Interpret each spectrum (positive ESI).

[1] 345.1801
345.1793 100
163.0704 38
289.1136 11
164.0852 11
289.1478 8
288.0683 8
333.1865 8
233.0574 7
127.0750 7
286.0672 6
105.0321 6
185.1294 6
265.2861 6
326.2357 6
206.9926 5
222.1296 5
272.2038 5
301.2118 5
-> Ion formula probably C19H25N2O4+. A better scan would help confirm this. Retention time: 264 s.

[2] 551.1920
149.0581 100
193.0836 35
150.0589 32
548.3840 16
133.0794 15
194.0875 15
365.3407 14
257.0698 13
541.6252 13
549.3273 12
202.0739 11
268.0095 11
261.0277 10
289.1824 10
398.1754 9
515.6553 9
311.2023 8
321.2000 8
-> Composition C30H31O10+; not identified further. A better scan would help confirm this. Retention time: 270 s.

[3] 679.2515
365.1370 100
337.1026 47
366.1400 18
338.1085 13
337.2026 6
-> Ranked ion formulas (unconfirmed): C40H39O10+ 0.14. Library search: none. Retention time: 273 s.

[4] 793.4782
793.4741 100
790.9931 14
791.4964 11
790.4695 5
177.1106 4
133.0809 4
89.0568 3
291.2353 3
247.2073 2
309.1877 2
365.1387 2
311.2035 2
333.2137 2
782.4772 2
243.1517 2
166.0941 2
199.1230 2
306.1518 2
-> Ion formula probably C36H73O18+. Retention time: 275 s.

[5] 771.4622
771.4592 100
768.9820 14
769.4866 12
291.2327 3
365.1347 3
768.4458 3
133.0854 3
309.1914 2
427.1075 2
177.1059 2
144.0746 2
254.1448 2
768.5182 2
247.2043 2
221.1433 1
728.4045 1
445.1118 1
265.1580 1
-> Fragments with one fitting formula: 144.0746 C5H10N3O2+. No formula scored well. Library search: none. Retention time: 276 s.

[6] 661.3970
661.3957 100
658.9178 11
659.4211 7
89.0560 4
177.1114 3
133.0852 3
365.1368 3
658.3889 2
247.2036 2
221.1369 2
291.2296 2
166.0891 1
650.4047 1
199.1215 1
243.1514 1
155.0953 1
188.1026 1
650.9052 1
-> Ion formula probably C30H61O15+. Retention time: 278 s.

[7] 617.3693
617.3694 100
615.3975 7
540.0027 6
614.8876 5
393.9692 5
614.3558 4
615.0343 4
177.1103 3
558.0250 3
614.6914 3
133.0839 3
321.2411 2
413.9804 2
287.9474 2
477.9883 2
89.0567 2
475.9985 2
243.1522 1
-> Ion formula probably C28H57O14+. A better scan would help confirm this. Retention time: 279 s.

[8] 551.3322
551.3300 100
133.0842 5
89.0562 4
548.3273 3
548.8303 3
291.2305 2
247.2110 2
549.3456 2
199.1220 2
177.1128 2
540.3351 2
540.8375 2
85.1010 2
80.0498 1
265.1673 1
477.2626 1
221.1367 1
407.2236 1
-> Fragments with one fitting formula: 85.1010 C6H13+, 80.0498 C5H6N+. No formula scored well. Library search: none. Retention time: 280 s.

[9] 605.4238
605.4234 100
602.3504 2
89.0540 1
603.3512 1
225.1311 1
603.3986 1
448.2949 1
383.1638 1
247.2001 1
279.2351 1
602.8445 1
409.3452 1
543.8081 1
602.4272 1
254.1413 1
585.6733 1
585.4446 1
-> Ion formula probably C30H62NaO10+. This ion alone may not settle the call. Retention time: 281 s.

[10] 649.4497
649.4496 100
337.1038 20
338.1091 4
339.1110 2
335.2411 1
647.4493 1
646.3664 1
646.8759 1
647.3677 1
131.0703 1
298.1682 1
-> Ion formula probably C32H66NaO11+. This ion alone may not settle the call. Retention time: 281 s.

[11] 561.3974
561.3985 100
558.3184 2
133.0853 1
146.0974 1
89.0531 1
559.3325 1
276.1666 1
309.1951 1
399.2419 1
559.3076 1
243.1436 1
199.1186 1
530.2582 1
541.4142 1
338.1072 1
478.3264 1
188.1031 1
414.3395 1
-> Ion formula probably C28H58NaO9+. A better scan would help confirm this. Retention time: 283 s.

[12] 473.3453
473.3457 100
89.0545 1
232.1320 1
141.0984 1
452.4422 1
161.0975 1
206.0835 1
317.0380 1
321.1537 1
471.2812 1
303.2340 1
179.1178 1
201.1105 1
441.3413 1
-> Ion formula probably C26H49O7+. A better scan would help confirm this. Retention time: 284 s.

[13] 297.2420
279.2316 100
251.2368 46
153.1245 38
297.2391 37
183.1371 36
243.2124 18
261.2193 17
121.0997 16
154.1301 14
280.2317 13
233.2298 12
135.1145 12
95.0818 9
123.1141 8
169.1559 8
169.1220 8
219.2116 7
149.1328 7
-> Ion C18H33O3+, likely [M+H]+ of C18H32O3; structure open. Retention time: 285 s.
Peak formulas, by exact mass: 121.0997 C9H13+ | 135.1145 C10H15+ | 149.1328 C11H17+ | 169.1220 C10H17O2+ | 183.1371 C11H19O2+ | 219.2116 C16H27+ (C2H6O3 lost) | 251.2368 C17H31O+ (CH2O2 lost) | 261.2193 C18H29O+ (2 H2O lost) | 279.2316 C18H31O2+ (H2O lost) | 297.2391 precursor

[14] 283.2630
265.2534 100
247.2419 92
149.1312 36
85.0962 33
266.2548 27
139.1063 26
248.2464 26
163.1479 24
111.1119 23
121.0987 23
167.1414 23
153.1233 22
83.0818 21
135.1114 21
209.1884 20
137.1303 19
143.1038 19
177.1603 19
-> Composition C18H35O2+; not identified further. A better scan would help confirm this. Much of the strong signal is not assigned to this ion. Retention time: 287 s.

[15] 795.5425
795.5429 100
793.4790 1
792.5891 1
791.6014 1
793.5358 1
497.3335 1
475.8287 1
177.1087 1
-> Ion formula probably C39H80NaO14+. This ion alone may not settle the call. Retention time: 287 s.

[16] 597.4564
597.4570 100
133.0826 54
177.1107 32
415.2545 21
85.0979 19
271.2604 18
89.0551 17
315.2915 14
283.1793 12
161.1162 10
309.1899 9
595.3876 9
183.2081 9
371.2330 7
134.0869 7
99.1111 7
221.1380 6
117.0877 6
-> Ion C31H65O10+, likely [M+H]+ of C31H64O10; structure open. Retention time: 292 s.

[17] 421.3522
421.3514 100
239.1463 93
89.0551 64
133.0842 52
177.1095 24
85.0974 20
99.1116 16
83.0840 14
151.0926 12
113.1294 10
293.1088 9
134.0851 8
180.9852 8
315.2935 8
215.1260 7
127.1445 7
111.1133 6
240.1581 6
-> Ion C23H49O6+, likely [M+H]+ of C23H48O6; structure open. A better scan would help confirm this. Retention time: 294 s.
Structure candidates for C23H48O6 [M+H]+, most likely first: 2-[2-[2-[2-(2-tridecoxyethoxy)ethoxy]ethoxy]ethoxy]ethanol, CCCCCCCCCCCCCOCCOCCOCCOCCOCCO 32% | CCCCCCCC(CCCCC)OCCOCCOCCOCCOCCO 4% | CCCCCCCCC(CCCC)OCCOCCOCCOCCOCCO 4% | something else 60%
Peak formulas, by exact mass: 83.0840 C6H11+ | 215.1260 C11H19O4+ | 239.1463 C10H23O6+ | 421.3514 precursor

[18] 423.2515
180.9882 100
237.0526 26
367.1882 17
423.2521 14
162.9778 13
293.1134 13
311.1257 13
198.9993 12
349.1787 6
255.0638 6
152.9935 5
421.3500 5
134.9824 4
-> Likely dibutyl 2-dibutoxyphosphorylbutanedioate, CCCCOC(=O)CC(C(=O)OCCCC)P(=O)(OCCCC)OCCCC (C20H39O7P, [M+H]+). Retention time: 297 s.
Structure candidates for C20H39O7P [M+H]+, most likely first: dibutyl 2-dibutoxyphosphorylbutanedioate, CCCCOC(=O)CC(C(=O)OCCCC)P(=O)(OCCCC)OCCCC 76% | something else 24%
Peak formulas, by exact mass: 134.9824 C3H4O4P+ | 152.9935 C3H6O5P+ | 162.9778 C4H4O5P+ | 180.9882 C4H6O6P+ | 198.9993 C4H8O7P+ | 237.0526 C8H14O6P+ | 255.0638 C8H16O7P+ | 293.1134 C12H22O6P+ | 311.1257 C12H24O7P+ | 349.1787 C16H30O6P+ (C4H10O lost) | 367.1882 C16H32O7P+ (C4H8 lost) | 423.2521 precursor

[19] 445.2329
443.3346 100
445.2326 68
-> Composition C20H39NaO7P+; not identified further. This ion alone may not settle the call. Much of the strong signal is not assigned to this ion. Retention time: 297 s.

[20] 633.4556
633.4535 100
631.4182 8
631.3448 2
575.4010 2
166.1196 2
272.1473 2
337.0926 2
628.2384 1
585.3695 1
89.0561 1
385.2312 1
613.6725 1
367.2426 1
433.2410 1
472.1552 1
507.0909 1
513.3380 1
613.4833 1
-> Ion formula probably C32H66NaO10+. This ion alone may not settle the call. Retention time: 298 s.

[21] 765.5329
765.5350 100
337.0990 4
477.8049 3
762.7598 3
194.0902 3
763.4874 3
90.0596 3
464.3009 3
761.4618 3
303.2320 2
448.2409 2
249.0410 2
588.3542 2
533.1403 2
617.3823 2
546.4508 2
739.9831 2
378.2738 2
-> Ion formula probably C42H79NaO8P+. This ion alone may not settle the call. Retention time: 299 s.

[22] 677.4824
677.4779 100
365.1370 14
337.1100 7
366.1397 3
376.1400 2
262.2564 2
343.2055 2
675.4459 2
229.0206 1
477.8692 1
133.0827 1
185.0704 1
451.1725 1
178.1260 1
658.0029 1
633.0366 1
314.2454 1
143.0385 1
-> Composition C34H70NaO11+; not identified further. This ion alone may not settle the call. Retention time: 299 s.

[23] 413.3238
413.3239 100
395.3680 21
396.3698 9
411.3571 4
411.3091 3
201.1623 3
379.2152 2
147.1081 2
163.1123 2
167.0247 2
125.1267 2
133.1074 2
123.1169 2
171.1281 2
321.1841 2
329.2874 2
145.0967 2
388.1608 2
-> Ion formula probably C22H46NaO5+. This ion alone may not settle the call. Retention time: 301 s.

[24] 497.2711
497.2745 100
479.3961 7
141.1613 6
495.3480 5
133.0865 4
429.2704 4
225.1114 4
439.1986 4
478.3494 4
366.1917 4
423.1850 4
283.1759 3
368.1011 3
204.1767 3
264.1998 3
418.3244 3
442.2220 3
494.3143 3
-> Composition C24H42NaO9+; not identified further. This ion alone may not settle the call. Retention time: 303 s.

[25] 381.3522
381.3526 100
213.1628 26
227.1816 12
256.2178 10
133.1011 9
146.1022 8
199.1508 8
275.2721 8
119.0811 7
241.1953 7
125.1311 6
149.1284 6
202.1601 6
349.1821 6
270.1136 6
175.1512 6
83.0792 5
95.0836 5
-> Ion formula probably C28H45+. A better scan would help confirm this. Retention time: 304 s.

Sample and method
Species: Homo sapiens
MS platform: maXis
Study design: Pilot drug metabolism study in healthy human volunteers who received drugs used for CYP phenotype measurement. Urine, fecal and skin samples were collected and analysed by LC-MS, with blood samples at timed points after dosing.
Material: feces
Clinical group: healthy
Data set: DrugMetabolism
Tags: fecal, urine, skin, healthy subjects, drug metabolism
